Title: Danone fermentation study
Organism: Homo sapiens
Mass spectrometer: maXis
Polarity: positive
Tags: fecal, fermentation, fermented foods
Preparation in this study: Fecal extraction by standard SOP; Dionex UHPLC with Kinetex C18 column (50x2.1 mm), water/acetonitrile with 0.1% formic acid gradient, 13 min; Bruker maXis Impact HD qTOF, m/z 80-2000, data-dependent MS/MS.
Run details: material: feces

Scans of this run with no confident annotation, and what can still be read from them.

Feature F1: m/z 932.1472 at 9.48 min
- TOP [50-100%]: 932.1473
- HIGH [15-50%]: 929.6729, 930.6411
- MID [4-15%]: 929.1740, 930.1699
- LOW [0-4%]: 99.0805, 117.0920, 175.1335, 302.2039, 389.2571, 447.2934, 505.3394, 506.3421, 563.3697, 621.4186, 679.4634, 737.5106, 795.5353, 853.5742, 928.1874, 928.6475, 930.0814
Small ions: 117.0920 C6H13O2+.

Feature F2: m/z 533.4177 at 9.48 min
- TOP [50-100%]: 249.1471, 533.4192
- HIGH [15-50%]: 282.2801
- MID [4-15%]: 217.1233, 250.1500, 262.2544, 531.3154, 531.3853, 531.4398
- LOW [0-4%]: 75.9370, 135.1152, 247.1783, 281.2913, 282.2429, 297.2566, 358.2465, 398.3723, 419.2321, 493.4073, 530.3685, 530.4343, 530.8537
Tentative composition C31H58NaO5+. This scan alone may not settle the call. (p = 0.69)

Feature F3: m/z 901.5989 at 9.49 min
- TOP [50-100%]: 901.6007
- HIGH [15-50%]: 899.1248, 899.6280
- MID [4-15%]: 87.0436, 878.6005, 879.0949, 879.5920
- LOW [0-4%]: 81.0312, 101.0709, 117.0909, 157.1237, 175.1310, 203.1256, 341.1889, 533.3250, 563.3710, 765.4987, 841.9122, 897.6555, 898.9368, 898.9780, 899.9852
Small ions: 101.0709 C4H9N2O+, 87.0436 C4H7O2+.

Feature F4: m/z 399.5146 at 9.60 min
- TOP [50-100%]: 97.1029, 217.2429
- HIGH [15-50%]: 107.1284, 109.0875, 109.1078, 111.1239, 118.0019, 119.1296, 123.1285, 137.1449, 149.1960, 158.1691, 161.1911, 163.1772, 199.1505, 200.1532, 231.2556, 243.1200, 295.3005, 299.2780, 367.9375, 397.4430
Small ions: 119.1296 C4H15N4+.

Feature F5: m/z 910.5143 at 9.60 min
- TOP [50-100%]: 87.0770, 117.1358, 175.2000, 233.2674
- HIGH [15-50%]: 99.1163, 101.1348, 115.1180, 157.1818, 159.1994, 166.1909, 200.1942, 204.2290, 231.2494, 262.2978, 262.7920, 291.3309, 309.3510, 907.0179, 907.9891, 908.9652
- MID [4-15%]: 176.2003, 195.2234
Small ions: 99.1163 C7H15+.

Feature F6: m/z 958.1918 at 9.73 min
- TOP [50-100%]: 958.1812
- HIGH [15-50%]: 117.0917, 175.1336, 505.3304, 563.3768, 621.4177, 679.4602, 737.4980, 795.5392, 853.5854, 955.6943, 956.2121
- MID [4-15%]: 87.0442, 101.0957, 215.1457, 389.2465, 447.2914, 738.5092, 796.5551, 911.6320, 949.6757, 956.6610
Small ions: 117.0917 C6H13O2+, 87.0442 C4H7O2+.

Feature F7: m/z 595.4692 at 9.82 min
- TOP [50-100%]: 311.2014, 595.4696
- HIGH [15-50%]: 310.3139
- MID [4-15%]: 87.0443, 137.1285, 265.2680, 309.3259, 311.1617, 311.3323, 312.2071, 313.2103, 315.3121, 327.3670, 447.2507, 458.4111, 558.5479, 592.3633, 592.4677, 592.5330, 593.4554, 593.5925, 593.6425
Tentative composition C39H63O4+. This scan alone may not settle the call.

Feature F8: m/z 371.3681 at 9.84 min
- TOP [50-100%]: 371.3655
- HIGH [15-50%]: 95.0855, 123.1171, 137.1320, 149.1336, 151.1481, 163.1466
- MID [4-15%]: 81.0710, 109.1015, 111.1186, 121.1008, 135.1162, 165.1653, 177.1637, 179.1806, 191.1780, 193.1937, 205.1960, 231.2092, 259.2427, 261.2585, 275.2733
Ranked ion formulas (unconfirmed): C27H47+ (63% of fragment height). Small ions: 151.1481 C11H19+, 149.1336 C11H17+, 137.1320 C10H17+, 123.1171 C9H15+, 121.1008 C9H13+, 109.1015 C8H13+, 95.0855 C7H11+.

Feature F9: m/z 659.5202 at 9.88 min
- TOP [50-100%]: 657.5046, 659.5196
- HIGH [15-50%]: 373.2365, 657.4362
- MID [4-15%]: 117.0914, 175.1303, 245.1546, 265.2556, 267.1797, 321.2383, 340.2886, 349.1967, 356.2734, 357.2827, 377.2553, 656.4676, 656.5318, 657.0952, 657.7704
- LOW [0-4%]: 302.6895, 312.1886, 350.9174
Small ions: 117.0914 C6H13O2+.

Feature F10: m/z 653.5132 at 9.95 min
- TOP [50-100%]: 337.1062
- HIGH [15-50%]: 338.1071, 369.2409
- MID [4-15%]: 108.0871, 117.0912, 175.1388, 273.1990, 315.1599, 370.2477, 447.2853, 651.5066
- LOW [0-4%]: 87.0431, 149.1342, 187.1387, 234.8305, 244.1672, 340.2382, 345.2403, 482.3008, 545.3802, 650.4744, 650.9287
Ranked ion formulas (unconfirmed): C34H73N2O7S+ (70% of fragment height).

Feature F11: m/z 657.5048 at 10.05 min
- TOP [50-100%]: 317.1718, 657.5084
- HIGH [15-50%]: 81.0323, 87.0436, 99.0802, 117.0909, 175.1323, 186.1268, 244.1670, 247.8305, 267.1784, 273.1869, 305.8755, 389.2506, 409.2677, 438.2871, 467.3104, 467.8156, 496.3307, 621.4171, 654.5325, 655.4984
Small ions: 87.0436 C4H7O2+.

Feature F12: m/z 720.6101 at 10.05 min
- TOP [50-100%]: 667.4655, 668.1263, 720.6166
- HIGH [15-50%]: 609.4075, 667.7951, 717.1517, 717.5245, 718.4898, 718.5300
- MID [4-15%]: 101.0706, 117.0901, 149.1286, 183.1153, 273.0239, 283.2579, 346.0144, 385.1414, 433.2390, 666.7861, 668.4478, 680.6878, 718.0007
Small ions: 149.1286 C6H17N2O2+, 101.0706 C4H9N2O+.

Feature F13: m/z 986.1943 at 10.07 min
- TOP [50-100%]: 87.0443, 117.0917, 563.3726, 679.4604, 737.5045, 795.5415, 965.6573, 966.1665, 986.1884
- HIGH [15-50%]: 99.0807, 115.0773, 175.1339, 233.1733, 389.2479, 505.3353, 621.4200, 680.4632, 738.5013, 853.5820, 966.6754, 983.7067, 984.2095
Small ions: 117.0917 C6H13O2+, 87.0443 C4H7O2+.

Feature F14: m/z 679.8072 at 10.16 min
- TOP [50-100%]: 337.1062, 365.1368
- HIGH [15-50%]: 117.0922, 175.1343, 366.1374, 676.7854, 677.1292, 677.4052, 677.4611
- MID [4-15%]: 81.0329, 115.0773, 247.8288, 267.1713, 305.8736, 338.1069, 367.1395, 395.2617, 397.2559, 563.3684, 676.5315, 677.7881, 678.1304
Small ions: 117.0922 C6H13O2+.

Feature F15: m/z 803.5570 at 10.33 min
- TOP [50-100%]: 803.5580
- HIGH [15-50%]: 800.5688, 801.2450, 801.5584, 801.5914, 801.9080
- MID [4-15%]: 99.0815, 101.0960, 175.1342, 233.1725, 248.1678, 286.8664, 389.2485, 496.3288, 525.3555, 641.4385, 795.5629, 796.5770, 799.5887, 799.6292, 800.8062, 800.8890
Small ions: 99.0815 C6H11O+.

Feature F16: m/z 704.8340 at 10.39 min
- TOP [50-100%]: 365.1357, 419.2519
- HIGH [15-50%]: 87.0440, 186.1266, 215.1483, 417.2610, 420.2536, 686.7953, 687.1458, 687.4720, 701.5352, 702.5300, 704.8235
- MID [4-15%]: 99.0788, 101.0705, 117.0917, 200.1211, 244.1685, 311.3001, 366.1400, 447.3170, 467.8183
Small ions: 117.0917 C6H13O2+, 101.0705 C4H9N2O+, 87.0440 C4H7O2+.

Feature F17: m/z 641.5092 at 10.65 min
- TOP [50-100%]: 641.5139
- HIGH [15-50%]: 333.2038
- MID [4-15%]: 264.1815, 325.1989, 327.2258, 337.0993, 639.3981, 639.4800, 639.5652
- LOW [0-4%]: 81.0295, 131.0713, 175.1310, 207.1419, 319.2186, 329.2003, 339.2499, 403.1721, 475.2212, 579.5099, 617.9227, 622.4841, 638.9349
Small ions: 131.0713 C6H11O3+.

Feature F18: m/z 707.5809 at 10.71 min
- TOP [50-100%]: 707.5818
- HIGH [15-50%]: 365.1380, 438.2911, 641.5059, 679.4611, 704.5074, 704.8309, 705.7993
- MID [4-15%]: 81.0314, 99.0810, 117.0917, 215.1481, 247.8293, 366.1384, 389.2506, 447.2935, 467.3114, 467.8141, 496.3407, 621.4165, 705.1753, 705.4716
Small ions: 117.0917 C6H13O2+, 99.0810 C6H11O+.

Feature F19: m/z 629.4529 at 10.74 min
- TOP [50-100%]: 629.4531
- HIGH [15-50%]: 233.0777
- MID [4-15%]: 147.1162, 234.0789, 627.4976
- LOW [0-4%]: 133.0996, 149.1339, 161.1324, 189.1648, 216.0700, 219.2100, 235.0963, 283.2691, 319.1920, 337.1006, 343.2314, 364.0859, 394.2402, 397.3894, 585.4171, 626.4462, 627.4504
Tentative composition C37H61N2O6+. (p = 0.60)

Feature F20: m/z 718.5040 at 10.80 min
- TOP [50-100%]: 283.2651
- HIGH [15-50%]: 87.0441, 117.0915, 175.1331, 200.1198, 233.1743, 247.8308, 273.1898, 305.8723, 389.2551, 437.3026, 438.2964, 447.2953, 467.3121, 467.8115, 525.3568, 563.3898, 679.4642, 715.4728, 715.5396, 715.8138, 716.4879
Small ions: 117.0915 C6H13O2+, 87.0441 C4H7O2+.

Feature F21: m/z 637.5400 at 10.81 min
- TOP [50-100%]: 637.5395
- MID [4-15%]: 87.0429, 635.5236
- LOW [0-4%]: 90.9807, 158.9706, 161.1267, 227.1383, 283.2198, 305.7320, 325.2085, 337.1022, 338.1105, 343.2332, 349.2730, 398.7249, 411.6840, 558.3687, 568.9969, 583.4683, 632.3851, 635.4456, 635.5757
Likely inorganic or metal-containing ion. This scan alone may not settle the call. (p = 0.72)

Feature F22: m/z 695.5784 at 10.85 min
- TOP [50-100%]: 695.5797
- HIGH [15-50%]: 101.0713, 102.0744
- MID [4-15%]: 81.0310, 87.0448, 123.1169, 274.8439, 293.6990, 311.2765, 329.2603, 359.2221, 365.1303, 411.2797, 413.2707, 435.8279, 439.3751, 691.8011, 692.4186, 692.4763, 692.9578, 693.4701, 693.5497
Small ions: 123.1169 C9H15+, 101.0713 C4H9N2O+, 87.0448 C4H7O2+.
